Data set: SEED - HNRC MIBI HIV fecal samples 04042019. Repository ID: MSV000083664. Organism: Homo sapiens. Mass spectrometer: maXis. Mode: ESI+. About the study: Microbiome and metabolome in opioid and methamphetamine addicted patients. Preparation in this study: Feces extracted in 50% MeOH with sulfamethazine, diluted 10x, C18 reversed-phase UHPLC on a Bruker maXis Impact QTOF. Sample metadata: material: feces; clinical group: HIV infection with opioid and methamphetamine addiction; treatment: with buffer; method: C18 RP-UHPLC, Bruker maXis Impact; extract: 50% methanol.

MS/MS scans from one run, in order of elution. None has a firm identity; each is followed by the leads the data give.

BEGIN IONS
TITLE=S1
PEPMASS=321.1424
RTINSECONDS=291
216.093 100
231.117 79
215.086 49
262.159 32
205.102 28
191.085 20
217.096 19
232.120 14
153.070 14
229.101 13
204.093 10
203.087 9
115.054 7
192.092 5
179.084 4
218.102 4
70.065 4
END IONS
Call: Candidate ion formulas, none certain: C20H21N2S+, score 0.71. If right, neutral C20H20N2S, [M+H]+. Under C20H21N2S+: assigned ions: 262.159 C19H20N+, 231.117 C18H15+, 229.101 C18H13+, 215.086 C17H11+, 205.102 C16H13+, 191.085 C15H11+, 153.070 C12H9+, 115.054 C9H7+, 70.065 C4H8N+. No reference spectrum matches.

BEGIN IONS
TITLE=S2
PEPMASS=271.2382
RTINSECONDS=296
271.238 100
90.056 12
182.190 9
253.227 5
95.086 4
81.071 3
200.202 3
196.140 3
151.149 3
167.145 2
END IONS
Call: Tentative composition C15H31N2O2+. Estimated probability 0.76.
Assigned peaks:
- 81.071 C6H9+
- 90.056 C3H8NO2+
- 95.086 C7H11+
- 151.149 C11H19+
- 182.190 C12H24N+ (C3H7NO2 lost)
- 200.202 C12H26NO+ (C3H5NO lost)
- 271.238 precursor
Chance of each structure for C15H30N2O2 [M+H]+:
- 2-[dodecanimidoyl(methyl)amino]acetic acid, CCCCCCCCCCCC(=N)N(C)CC(=O)O 0.24
- something else 0.76

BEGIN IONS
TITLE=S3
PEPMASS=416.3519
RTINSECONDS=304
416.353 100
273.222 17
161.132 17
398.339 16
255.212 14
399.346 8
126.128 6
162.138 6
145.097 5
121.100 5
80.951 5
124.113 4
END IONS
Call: Composition C27H46NO2+; not identified further. This scan alone may not settle the call.

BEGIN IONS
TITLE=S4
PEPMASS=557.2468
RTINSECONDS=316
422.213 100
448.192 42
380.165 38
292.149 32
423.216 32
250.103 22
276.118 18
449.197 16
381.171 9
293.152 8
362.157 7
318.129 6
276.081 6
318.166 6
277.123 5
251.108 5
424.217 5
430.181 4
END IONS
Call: [M+H]+ of C33H33FN2O5; a weak lead is O-Hydroxyatorvastatin lactone, CC(C)c1c(C(=O)Nc2ccccc2O)c(-c2ccccc2)c(-c2ccc(F)cc2)n1CCC1CC(O)CC(=O)O1 or something close to it. Class: Pyrroles. Estimated probability 0.50.
Assigned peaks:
- 250.103 C17H13FN+
- 276.118 C19H15FN+
- 292.149 C20H19FN+
- 318.166 C22H21FN+
- 362.157 C23H21FNO2+
Chance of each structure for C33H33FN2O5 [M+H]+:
- O-Hydroxyatorvastatin lactone, CC(C)c1c(C(=O)Nc2ccccc2O)c(-c2ccccc2)c(-c2ccc(F)cc2)n1CCC1CC(O)CC(=O)O1 0.15
- P-Hydroxyatorvastatin lactone, CC(C)c1c(C(=O)Nc2ccc(O)cc2)c(-c2ccccc2)c(-c2ccc(F)cc2)n1CCC1CC(O)CC(=O)O1 0.09
- something else 0.76

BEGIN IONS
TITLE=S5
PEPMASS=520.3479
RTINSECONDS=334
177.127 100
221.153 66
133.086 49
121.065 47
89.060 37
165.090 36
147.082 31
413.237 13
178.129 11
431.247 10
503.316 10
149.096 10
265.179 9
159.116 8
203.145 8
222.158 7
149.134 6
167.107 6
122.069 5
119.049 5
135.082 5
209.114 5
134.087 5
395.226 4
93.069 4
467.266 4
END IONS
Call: C26H50NO9+; most likely C26H46O9 as [M+NH4]+. No structure assigned. This scan alone may not settle the call. Estimated probability 0.75.
Assigned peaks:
- 89.060 C4H9O2+
- 93.069 C7H9+
- 119.049 C8H7O+
- 121.065 C8H9O+
- 149.096 C10H13O+
- 167.107 C10H15O2+
- 177.127 C12H17O+
Chance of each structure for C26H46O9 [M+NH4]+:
- CC(C)(C)c1ccc(OCCOCCOCCOCCOCCOCCOCCOCCO)cc1 (in silico) 0.10
- something else 0.90

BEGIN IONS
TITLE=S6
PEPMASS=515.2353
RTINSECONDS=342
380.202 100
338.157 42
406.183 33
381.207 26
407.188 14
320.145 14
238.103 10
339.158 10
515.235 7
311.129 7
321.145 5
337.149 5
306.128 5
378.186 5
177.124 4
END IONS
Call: C31H32FN2O4+; most likely C31H31FN2O4 as [M+H]+. No structure assigned. Estimated probability 0.83.
Assigned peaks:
- 177.124 C7H17N2O3+
- 238.103 C16H13FN+
- 306.128 C23H16N+
- 311.129 C19H19O4+
- 406.183 C25H25FNO3+
- 515.235 precursor
Chance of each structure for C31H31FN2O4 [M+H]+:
- CC(C)c1c(C(=O)Nc2ccc(O)cc2)c(-c2ccccc2)c(-c2ccc(F)cc2)n1CCCCC(=O)O (in silico) 0.16
- something else 0.84

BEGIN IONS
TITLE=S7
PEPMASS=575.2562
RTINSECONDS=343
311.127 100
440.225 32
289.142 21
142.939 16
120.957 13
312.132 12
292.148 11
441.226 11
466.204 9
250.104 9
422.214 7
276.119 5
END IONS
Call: Composition C33H36FN2O6+; not identified further.

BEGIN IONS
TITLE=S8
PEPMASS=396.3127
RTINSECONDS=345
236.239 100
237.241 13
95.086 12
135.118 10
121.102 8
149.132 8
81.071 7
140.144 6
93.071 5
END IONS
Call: Composition C23H42NO4+; not identified further.

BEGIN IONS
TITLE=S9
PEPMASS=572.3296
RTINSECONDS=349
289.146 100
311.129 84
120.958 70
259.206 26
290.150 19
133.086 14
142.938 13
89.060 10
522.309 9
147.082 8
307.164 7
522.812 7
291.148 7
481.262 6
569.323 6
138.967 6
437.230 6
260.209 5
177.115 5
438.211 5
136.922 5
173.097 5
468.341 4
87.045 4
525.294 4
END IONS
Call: Small ions: 89.060 C4H9O2+. No confident formula. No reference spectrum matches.

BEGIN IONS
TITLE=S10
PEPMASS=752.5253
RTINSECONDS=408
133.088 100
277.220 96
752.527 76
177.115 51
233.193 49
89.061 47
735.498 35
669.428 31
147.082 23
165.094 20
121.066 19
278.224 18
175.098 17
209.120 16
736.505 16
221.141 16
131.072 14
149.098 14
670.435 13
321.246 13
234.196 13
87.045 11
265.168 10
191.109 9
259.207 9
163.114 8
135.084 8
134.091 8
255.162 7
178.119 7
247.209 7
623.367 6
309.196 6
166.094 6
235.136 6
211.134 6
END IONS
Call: Precursor loses NH3 to 735.498. Small ions: 87.045 C4H7O2+. No confident formula. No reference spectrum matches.

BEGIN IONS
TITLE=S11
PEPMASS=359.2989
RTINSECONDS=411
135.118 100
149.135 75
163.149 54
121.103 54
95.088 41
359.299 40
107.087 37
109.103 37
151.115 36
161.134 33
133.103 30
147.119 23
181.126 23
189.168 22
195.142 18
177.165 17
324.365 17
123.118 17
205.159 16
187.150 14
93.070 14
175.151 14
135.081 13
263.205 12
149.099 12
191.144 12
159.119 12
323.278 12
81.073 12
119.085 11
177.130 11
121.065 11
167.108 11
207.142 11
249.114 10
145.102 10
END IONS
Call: Precursor loses 2 H2O to 323.278. Small ions: 135.081 C9H11O+, 121.065 C8H9O+, 119.085 C9H11+, 93.070 C7H9+. No confident formula. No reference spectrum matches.

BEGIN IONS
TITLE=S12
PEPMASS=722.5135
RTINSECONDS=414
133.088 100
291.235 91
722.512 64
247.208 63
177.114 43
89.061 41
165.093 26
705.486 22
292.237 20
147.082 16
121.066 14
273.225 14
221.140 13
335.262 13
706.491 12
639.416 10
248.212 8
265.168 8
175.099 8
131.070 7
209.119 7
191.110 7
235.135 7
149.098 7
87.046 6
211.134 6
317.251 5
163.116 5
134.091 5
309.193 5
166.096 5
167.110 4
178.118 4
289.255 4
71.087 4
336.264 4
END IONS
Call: Precursor loses NH3 to 705.486. Small ions: 131.070 C6H11O3+. No confident formula. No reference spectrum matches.

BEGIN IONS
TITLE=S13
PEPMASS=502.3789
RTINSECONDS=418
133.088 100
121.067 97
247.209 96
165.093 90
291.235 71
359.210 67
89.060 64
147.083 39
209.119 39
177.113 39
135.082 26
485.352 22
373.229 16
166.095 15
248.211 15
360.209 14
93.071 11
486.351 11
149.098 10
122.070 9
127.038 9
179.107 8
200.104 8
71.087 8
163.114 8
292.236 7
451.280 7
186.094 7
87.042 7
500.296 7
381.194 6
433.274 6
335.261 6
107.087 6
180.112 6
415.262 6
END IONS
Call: Precursor loses NH3 to 485.352. No confident formula. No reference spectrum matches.

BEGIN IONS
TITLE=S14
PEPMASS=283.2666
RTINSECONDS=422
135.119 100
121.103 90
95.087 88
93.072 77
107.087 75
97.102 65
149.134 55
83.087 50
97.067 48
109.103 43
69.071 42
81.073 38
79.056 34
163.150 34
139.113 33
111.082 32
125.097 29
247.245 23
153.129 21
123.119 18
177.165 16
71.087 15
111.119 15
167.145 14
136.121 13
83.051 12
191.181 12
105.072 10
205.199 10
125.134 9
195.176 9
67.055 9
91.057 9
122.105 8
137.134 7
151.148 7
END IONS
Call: Precursor loses 2 H2O to 247.245. No confident formula. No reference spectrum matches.

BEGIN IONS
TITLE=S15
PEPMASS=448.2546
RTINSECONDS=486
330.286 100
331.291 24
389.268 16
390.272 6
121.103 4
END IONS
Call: Tentative composition C21H38NO9+. The call may need more than this one scan. Some main peaks are unassigned, so the spectrum may be mixed.

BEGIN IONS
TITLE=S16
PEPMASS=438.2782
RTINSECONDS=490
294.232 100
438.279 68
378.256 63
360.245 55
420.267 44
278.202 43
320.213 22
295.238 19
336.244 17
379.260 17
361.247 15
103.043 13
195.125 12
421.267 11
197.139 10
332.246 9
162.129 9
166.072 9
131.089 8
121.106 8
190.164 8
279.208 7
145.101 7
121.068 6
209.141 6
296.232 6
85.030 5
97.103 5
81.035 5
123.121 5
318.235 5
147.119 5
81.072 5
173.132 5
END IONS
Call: Precursor loses H2O to 420.267. Small ions: 166.072 C6H8N5O+, 145.101 C11H13+. No confident formula. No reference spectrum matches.
